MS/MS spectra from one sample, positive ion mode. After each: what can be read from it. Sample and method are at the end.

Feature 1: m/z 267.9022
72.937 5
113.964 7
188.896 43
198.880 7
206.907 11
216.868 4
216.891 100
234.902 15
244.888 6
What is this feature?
Reads as inorganic or metal-containing ion. Elutes at 1124 s.

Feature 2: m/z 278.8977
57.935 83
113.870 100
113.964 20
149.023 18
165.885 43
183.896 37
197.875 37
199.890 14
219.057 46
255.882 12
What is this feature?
Reads as inorganic or metal-containing ion. Elutes at 1130 s.

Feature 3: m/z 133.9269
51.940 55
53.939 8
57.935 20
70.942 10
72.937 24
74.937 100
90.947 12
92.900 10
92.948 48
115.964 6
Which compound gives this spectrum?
Reads as inorganic or metal-containing ion. Elutes at 1131 s.

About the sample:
Sample origin: Piper
Mass spectrometer: Orbitrap ID-X
Preparation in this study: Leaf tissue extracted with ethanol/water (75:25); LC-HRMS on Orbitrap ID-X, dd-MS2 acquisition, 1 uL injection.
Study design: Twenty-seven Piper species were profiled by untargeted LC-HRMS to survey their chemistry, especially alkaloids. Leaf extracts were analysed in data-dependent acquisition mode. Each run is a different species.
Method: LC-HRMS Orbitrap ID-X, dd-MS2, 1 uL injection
Extract: ethanol/water 75:25
Material: leaf
Study: Piper Plants LC-HRMS Screening
Repository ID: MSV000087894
